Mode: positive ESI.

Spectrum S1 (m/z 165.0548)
106.037;29
121.029;514 C7H5O2+
122.032;42
124.087;173
165.055;999 precursor
Best ion formula, uncertain: C9H9O3+. RT 3.3 min.

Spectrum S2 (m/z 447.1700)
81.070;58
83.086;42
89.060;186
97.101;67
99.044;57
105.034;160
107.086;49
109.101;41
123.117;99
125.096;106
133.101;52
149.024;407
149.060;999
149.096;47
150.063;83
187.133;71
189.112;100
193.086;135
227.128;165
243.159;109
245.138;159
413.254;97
Fragments with one fitting formula: 133.101 C10H13+, 123.117 C9H15+, 97.101 C7H13+, 89.060 C4H9O2+, 81.070 C6H9+. Often a marker: 89.060 (polyethylene glycol unit); isomers are possible. RT 3.3 min.

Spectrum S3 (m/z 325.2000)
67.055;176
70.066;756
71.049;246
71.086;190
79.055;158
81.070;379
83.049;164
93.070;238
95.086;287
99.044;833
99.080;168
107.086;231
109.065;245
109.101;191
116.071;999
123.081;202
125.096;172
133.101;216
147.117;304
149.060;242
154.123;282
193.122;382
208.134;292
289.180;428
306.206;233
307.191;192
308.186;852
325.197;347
Losses from the precursor: H2O to 307.191, 2 H2O to 289.180. Fragments with one fitting formula: 147.117 C11H15+, 133.101 C10H13+, 116.071 C5H10NO2+, 109.101 C8H13+, 107.086 C8H11+, 95.086 C7H11+, 93.070 C7H9+, 81.070 C6H9+, 79.055 C6H7+, 71.086 C5H11+, 71.049 C4H7O+, 70.066 C4H8N+, 67.055 C5H7+. Often a marker: 70.066 (proline immonium); isomers are possible. RT 3.3 min.

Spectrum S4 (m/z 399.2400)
55.055;249 C4H7+
67.055;668 C5H7+
69.070;143 C5H9+
71.050;144 C4H7O+
79.054;144 C6H7+
81.070;333 C6H9+
83.086;332 C6H11+
85.065;149 C5H9O+
93.070;244 C7H9+
95.086;336 C7H11+
97.101;595 C7H13+
99.044;292 C5H7O2+
105.070;146 C8H9+
107.086;327 C8H11+
109.101;999 C8H13+
119.086;195 C9H11+
121.101;204 C9H13+
125.096;787 C8H13O+
127.112;145 C8H15O+
133.101;174 C10H13+
145.101;185 C11H13+
147.117;165 C11H15+
173.118;202 C9H17O3+
189.112;436 C9H17O4+
193.123;169 C12H17O2+
227.128;401 C12H19O4+
381.315;157
399.239;552 precursor
Best ion formula, uncertain: C21H35O7+. A better scan would help confirm this. RT 3.3 min.

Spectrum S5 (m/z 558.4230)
57.034;66 C3H5O+
59.050;999 C3H7O+
115.076;41 C6H11O2+
117.091;385 C6H13O2+
175.133;129 C9H19O3+
233.175;48 C12H25O4+
[M+NH4]+ of C27H56O10, probably PPG (9), CC(O)COC(C)COC(C)COC(C)COC(C)COC(C)COC(C)COC(C)COC(C)CO. Likely class: Organooxygen compounds. RT 3.3 min.
Possible structures for C27H56O10 [M+NH4]+ (probability): PPG (9), CC(O)COC(C)COC(C)COC(C)COC(C)COC(C)COC(C)COC(C)COC(C)CO 89%; something else 11%

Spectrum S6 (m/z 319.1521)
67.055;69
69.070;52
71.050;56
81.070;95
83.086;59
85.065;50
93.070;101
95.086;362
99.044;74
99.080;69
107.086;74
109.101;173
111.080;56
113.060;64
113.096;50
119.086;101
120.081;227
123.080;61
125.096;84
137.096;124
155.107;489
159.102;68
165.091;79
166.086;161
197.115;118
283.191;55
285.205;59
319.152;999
Fragments with one fitting formula: 159.102 C8H15O3+, 120.081 C8H10N+, 119.086 C9H11+, 113.060 C6H9O2+, 109.101 C8H13+, 107.086 C8H11+, 95.086 C7H11+, 93.070 C7H9+, 83.086 C6H11+, 81.070 C6H9+, 71.050 C4H7O+, 69.070 C5H9+, 67.055 C5H7+. Often a marker: 120.081 (phenylalanine immonium); isomers are possible. RT 3.3 min.

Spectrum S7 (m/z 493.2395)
67.055;41 C5H7+
71.049;36 C4H7O+
81.070;72 C6H9+
83.086;42 C6H11+
89.060;38 C4H9O2+
93.070;54 C7H9+
95.086;59 C7H11+
97.101;68 C7H13+
99.044;67 C5H7O2+
107.086;65 C8H11+
109.065;37 C7H9O+
109.101;57 C8H13+
121.102;38 C9H13+
123.080;37 C8H11O+
125.096;100 C8H13O+
133.101;46 C10H13+
135.080;47 C9H11O+
149.060;81 C9H9O2+
163.111;39 C11H15O+
189.112;59 C9H17O4+
227.127;34 C12H19O4+
245.138;50 C12H21O5+
249.110;691 C12H18NaO4+
250.113;75
267.120;45 C12H20NaO5+
305.136;216 C15H22NaO5+
306.138;35
493.239;999 precursor
Likely formula C24H38O9 ([M+Na]+, ion C24H38NaO9+). A better scan would help confirm this. RT 3.3 min.

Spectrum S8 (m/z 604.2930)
67.055;70 C5H7+
79.055;77 C6H7+
81.070;62 C6H9+
91.054;83 C7H7+
93.070;65 C7H9+
95.049;359 C6H7O+
105.070;140 C8H9+
117.070;118 C9H9+
119.086;73 C9H11+
121.065;56 C8H9O+
128.062;57
129.070;142 C10H9+
131.086;91 C10H11+
141.070;107 C11H9+
143.086;402 C11H11+
144.094;68
147.081;90 C10H11O+
155.086;67 C12H11+
157.101;97 C12H13+
167.086;95 C13H11+
169.101;359 C13H13+
181.101;85 C14H13+
183.117;93 C14H15+
185.133;162 C14H17+
209.133;130 C16H17+
227.144;999 C16H19O+
228.147;175
287.164;173 C18H23O3+
Best ion formula, uncertain: C28H46NO13+. A better scan would help confirm this. RT 3.3 min.

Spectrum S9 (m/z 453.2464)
67.055;47 C5H7+
81.070;67 C6H9+
83.086;51 C6H11+
89.060;49 C4H9O2+
93.070;67 C7H9+
95.086;82 C7H11+
97.101;117 C7H13+
99.044;45 C5H7O2+
107.086;79 C8H11+
109.101;82 C8H13+
119.086;45 C9H11+
121.101;58 C9H13+
123.117;54 C9H15+
125.096;126 C8H13O+
133.101;44 C10H13+
135.117;88 C10H15+
145.101;55 C11H13+
163.112;118 C11H15O+
189.112;79 C9H17O4+
209.115;274
211.095;77
227.128;229 C12H19O4+
245.138;41 C12H21O5+
259.169;103 C17H23O2+
265.141;130
267.120;80
342.182;45 C21H26O4+•
453.246;999 precursor
Best ion formula, uncertain: C24H37O8+. Another ion of the same compound would help confirm this. RT 3.3 min.

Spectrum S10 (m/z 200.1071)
55.055;18 C4H7+
57.070;20 C4H9+
67.055;17 C5H7+
69.070;31 C5H9+
74.097;36
81.070;40 C6H9+
83.086;26
93.070;21 C7H9+
95.086;35 C7H11+
97.065;18 C6H9O+
97.101;17
106.065;64 C7H8N+
107.074;15
107.086;26 C8H11+
108.044;68 C6H6NO+
109.052;141 C6H7NO+•
109.101;19
121.101;16
123.117;15
128.951;66
135.946;24
137.096;18
146.962;36
158.962;18
163.149;19
165.070;24 C13H9+
166.078;65 C13H10+•
200.107;999 precursor
Tentatively p-(p-Toluidino)phenol, Cc1ccc(Nc2ccc(O)cc2)cc1 or a related isomer (C13H13NO, [M+H]+). RT 3.4 min.
Possible structures for C13H13NO [M+H]+ (probability): p-(p-Toluidino)phenol, Cc1ccc(Nc2ccc(O)cc2)cc1 34%; 4-(3-methylanilino)phenol, Cc1cccc(Nc2ccc(O)cc2)c1 4%; something else 62%

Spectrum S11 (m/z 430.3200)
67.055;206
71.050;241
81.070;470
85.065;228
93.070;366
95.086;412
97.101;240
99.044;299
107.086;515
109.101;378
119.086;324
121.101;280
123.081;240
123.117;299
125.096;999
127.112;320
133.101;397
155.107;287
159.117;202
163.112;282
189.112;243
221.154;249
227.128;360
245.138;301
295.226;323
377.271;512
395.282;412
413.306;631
Losses from the precursor: H2O + NH3 to 395.282. Fragments with one fitting formula: 159.117 C12H15+, 133.101 C10H13+, 123.117 C9H15+, 121.101 C9H13+, 119.086 C9H11+, 109.101 C8H13+, 107.086 C8H11+, 97.101 C7H13+, 95.086 C7H11+, 93.070 C7H9+, 85.065 C5H9O+, 81.070 C6H9+, 71.050 C4H7O+, 67.055 C5H7+. RT 3.3 min.

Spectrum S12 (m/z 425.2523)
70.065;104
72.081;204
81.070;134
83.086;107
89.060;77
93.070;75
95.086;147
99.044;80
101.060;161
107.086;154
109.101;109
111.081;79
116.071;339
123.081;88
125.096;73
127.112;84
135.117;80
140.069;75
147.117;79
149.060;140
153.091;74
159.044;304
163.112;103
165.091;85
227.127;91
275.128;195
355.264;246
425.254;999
Fragments with one fitting formula: 147.117 C11H15+, 135.117 C10H15+, 116.071 C5H10NO2+, 109.101 C8H13+, 107.086 C8H11+, 99.044 C5H7O2+, 95.086 C7H11+, 93.070 C7H9+, 89.060 C4H9O2+, 83.086 C6H11+, 81.070 C6H9+, 72.081 C4H10N+, 70.065 C4H8N+. Often a marker: 89.060 (polyethylene glycol unit), 70.065 (proline immonium); isomers are possible. RT 3.3 min.

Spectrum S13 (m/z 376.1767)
81.070;234 C6H9+
83.086;147 C6H11+
85.065;154 C5H9O+
93.070;194 C7H9+
95.086;328 C7H11+
99.044;171 C5H7O2+
99.081;159 C6H11O+
107.086;259 C8H11+
109.065;146 C7H9O+
109.101;215 C8H13+
121.101;169 C9H13+
123.081;248 C8H11O+
125.096;369 C8H13O+
135.080;156 C9H11O+
137.096;167 C9H13O+
149.060;580 C9H9O2+
149.096;180 C10H13O+
153.092;167 C9H13O2+
155.107;379 C9H15O2+
165.055;249 C9H9O3+
165.091;300 C10H13O2+
167.107;394 C10H15O2+
183.102;999 C10H15O3+
189.112;170 C9H17O4+
193.050;188 C10H9O4+
195.102;184 C11H15O3+
213.112;257 C11H17O4+
341.197;274
Best ion formula, uncertain: C20H26NO6+. A better scan would help confirm this. RT 3.3 min.

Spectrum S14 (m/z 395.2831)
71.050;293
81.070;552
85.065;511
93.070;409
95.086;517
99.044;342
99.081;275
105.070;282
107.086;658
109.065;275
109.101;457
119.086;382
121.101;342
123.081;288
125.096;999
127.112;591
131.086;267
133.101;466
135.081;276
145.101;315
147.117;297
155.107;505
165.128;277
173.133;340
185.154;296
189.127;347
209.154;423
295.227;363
Fragments with one fitting formula: 173.133 C13H17+, 165.128 C11H17O+, 147.117 C11H15+, 145.101 C11H13+, 133.101 C10H13+, 131.086 C10H11+, 121.101 C9H13+, 119.086 C9H11+, 109.101 C8H13+, 109.065 C7H9O+, 107.086 C8H11+, 105.070 C8H9+, 95.086 C7H11+, 93.070 C7H9+, 81.070 C6H9+, 71.050 C4H7O+. Tentative formulas, best first: C20H43O5S+ (score 0.27, explains 100%). RT 3.3 min.

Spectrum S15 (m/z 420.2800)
57.070;92 C4H9+
67.055;108 C5H7+
69.070;166 C5H9+
71.086;100 C5H11+
81.070;194 C6H9+
83.086;197 C6H11+
93.070;107 C7H9+
95.086;198 C7H11+
97.101;193 C7H13+
105.034;139 C7H5O+
107.086;114 C8H11+
109.101;184 C8H13+
121.101;103 C9H13+
122.027;97 C3H8NO2S+
123.117;127 C9H15+
125.096;155 C8H13O+
133.101;131 C10H13+
149.024;766 C8H5O3+
149.060;999 C9H9O2+
150.064;99
193.050;370
193.086;127 C11H13O3+
211.094;313
233.115;593
263.237;104 C18H31O+
385.263;153
402.268;328 C21H40NO4S+
403.275;108
Likely formula C21H41NO5S ([M+H]+, ion C21H42NO5S+). A better scan would help confirm this. RT 3.3 min.

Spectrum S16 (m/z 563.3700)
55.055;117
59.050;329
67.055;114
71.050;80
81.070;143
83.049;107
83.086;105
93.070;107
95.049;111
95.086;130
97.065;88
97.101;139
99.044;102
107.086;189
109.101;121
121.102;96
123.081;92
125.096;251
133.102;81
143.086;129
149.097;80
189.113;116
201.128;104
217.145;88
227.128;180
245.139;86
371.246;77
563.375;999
Fragments with one fitting formula: 149.097 C10H13O+, 143.086 C11H11+, 133.102 C10H13+, 123.081 C8H11O+, 121.102 C9H13+, 109.101 C8H13+, 107.086 C8H11+, 97.101 C7H13+, 97.065 C6H9O+, 95.086 C7H11+, 93.070 C7H9+, 83.086 C6H11+, 81.070 C6H9+, 71.050 C4H7O+, 67.055 C5H7+, 59.050 C3H7O+, 55.055 C4H7+. Tentative formulas, best first: C29H56O8P+ (score 0.28, explains 100%); C31H51N2O7+ (score 0.26, explains 100%). RT 3.3 min.

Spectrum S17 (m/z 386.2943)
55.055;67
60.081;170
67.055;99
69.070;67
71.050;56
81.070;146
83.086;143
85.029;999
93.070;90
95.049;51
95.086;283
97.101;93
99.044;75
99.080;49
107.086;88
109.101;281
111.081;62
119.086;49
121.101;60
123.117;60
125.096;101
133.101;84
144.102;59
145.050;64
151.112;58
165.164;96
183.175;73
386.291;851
Fragments with one fitting formula: 165.164 C12H21+, 133.101 C10H13+, 123.117 C9H15+, 121.101 C9H13+, 109.101 C8H13+, 107.086 C8H11+, 97.101 C7H13+, 95.086 C7H11+, 93.070 C7H9+, 85.029 C4H5O2+, 83.086 C6H11+, 81.070 C6H9+, 71.050 C4H7O+, 69.070 C5H9+, 67.055 C5H7+, 60.081 C3H10N+, 55.055 C4H7+. Often a marker: 85.029 (the acylcarnitine marker); isomers are possible. RT 3.3 min.

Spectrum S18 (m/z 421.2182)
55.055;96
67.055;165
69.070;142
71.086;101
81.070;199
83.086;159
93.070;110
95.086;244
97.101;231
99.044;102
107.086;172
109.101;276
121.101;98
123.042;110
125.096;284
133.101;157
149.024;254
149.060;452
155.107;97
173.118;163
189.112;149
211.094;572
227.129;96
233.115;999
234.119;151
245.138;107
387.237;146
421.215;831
Fragments with one fitting formula: 173.118 C9H17O3+, 133.101 C10H13+, 121.101 C9H13+, 109.101 C8H13+, 107.086 C8H11+, 99.044 C5H7O2+, 97.101 C7H13+, 95.086 C7H11+, 93.070 C7H9+, 83.086 C6H11+, 81.070 C6H9+, 71.086 C5H11+, 69.070 C5H9+, 67.055 C5H7+, 55.055 C4H7+. RT 3.3 min.

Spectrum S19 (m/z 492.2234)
81.070;47 C6H9+
83.049;40 C5H7O+
89.060;251 C4H9O2+
93.070;46 C7H9+
95.086;72 C7H11+
97.065;40 C6H9O+
99.044;55 C5H7O2+
105.034;92 C7H5O+
107.085;64 C8H11+
109.101;58 C8H13+
119.086;52 C9H11+
121.101;41 C9H13+
125.096;79 C8H13O+
133.102;61 C10H13+
149.024;664 C8H5O3+
149.060;999 C9H9O2+
150.027;43
150.063;86
175.112;120 C12H15O+
193.086;320 C11H13O3+
235.133;49 C14H19O3+
237.076;72 C12H13O5+
249.110;192
305.135;93
341.102;46
Likely formula C25H30O9 ([M+NH4]+, ion C25H34NO9+). RT 3.3 min.

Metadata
Species: Homo sapiens
Acquired on: Q Exactive
Study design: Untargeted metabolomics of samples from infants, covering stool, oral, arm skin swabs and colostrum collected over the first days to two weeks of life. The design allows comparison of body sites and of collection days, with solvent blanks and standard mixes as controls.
Material: feces
Time: day 6
Extract: ethanol-water (9:1)
Method: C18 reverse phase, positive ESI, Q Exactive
